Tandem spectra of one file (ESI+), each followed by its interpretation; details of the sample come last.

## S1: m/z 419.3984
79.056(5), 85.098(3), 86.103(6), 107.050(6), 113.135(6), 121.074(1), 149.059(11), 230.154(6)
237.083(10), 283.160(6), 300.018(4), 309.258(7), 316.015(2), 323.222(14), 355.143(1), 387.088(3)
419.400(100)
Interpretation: Best ion formula, uncertain: C25H52N2NaO+. This ion alone may not settle the call. It comes off at 1060 s.

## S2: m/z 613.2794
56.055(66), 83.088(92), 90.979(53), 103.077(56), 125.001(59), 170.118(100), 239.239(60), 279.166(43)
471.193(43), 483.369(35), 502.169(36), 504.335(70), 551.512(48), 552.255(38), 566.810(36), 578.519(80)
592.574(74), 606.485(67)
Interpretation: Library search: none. No confident formula. It comes off at 1068 s.

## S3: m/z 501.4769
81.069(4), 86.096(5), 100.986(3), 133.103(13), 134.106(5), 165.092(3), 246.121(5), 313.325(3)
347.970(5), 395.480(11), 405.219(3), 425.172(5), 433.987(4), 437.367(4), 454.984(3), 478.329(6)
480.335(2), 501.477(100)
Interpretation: Best ion formula, uncertain: C31H62N2NaO+. This ion alone may not settle the call. It comes off at 1076 s.

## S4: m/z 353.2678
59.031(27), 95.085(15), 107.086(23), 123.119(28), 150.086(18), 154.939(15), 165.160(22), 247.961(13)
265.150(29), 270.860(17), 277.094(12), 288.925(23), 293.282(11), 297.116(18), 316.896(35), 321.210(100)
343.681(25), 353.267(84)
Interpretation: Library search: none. No confident formula. It comes off at 1077 s.

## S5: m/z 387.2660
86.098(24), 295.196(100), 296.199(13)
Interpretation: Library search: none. Candidate ion formulas, none certain: C23H35N2O3+ (score 0.39, explains 66%). It comes off at 1079 s.

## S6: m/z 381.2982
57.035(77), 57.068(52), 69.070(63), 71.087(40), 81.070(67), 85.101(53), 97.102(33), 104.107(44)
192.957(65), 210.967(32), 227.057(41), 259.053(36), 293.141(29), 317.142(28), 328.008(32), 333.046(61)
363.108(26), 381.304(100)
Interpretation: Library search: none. No confident formula. It comes off at 1081 s.

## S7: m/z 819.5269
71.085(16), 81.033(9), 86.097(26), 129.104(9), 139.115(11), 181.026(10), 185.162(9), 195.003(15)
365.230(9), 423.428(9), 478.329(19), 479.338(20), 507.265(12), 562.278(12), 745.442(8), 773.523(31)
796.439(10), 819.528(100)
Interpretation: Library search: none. No confident formula. Mass differences fit CH2O2 to 773.523. It comes off at 1083 s.

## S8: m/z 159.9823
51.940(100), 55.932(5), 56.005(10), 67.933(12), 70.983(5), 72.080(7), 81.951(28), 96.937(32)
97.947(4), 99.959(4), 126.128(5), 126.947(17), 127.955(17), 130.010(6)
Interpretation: Likely inorganic or metal-containing ion. (p = 0.80). It comes off at 1091 s.

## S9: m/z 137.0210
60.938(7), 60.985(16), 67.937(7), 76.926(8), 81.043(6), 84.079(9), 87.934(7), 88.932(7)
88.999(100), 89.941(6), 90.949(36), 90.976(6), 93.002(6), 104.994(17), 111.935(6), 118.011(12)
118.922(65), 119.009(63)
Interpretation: Likely inorganic or metal-containing ion. (p = 0.80). It comes off at 1104 s.

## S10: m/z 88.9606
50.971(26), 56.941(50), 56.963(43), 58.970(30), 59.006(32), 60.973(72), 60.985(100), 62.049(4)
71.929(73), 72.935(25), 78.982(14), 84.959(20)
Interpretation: Likely inorganic or metal-containing ion. (p = 0.80). It comes off at 1122 s.

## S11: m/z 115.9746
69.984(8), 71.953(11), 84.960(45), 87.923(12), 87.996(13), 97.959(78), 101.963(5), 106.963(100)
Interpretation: Likely inorganic or metal-containing ion. (p = 0.80). It comes off at 1180 s.

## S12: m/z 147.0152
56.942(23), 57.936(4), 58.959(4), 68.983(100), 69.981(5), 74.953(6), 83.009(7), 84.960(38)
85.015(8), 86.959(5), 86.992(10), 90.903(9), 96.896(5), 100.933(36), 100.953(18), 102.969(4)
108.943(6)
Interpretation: Likely inorganic or metal-containing ion. (p = 0.80). It comes off at 1184 s.

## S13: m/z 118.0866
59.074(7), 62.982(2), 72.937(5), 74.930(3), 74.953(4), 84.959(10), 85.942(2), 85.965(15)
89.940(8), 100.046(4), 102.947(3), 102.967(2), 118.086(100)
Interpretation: Best ion formula, uncertain: C5H12NO2+. It comes off at 1214 s.

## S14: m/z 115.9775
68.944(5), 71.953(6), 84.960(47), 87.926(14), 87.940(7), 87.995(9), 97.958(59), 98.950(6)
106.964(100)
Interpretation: Likely inorganic or metal-containing ion. (p = 0.80). It comes off at 1229 s.

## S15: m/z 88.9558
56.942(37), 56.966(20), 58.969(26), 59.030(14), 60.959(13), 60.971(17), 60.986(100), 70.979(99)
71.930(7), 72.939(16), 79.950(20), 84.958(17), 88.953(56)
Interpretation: Likely inorganic or metal-containing ion. (p = 0.80). It comes off at 1254 s.

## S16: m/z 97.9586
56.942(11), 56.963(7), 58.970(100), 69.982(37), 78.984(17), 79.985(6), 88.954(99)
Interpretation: Likely inorganic or metal-containing ion. (p = 0.80). It comes off at 1264 s.

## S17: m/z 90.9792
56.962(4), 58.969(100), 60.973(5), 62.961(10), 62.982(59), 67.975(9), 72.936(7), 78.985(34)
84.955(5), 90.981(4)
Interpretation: Likely inorganic or metal-containing ion. (p = 0.80). It comes off at 1282 s.

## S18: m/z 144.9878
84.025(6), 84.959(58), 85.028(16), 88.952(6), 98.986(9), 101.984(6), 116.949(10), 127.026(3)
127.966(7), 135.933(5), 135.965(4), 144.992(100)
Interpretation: Likely inorganic or metal-containing ion. (p = 0.80). It comes off at 1289 s.

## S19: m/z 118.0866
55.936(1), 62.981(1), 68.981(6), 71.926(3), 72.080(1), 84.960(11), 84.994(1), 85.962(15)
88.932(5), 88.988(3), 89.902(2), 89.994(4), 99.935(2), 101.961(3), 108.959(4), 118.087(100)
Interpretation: Best ion formula, uncertain: C5H12NO2+. It comes off at 1338 s.

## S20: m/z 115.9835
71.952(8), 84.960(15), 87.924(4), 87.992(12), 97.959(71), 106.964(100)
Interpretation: Likely inorganic or metal-containing ion. (p = 0.80). It comes off at 1359 s.

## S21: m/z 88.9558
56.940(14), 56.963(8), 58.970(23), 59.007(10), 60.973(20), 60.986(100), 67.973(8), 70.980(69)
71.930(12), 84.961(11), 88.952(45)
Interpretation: Likely inorganic or metal-containing ion. (p = 0.80). It comes off at 1392 s.

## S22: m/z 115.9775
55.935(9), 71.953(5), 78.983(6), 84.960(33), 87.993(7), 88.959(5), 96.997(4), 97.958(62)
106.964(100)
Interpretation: Likely inorganic or metal-containing ion. (p = 0.80). It comes off at 1419 s.

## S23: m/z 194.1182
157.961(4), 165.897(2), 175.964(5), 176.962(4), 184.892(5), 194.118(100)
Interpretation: Ion formula C11H16NO2+; adduct and structure open. It comes off at 1442 s.

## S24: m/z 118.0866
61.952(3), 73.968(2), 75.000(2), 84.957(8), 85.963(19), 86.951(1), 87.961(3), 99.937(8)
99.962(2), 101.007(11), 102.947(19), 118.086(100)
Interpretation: Ion formula C5H12NO2+; adduct and structure open. It comes off at 1460 s.

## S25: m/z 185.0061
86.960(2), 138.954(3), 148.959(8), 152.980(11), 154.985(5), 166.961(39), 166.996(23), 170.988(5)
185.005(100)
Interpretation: Likely inorganic or metal-containing ion. (p = 0.80). It comes off at 1496 s.

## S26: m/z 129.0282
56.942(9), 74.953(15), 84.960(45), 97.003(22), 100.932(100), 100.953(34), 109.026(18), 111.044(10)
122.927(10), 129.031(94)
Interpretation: Likely inorganic or metal-containing ion. (p = 0.80). It comes off at 1498 s.

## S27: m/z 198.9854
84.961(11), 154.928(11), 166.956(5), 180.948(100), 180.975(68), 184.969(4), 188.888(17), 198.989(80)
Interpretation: Likely inorganic or metal-containing ion. (p = 0.80). It comes off at 1500 s.

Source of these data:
Species: Mus musculus
MS platform: 6545 Q-TOF LC/MS
Material: bronchoalveolar lavage fluid
Extract: chloroform-methanol-water (1:3:1)
Treatment: LPS, no vesicle treatment
Latitude and longitude as deposited: 40.00 N, 83.02 W
Health: ARDS (acute respiratory distress syndrome)
Title: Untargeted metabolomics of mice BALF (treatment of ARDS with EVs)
Keywords: BALF, Mouse, ARDS, Lung inflammation, Extracellular vesicles
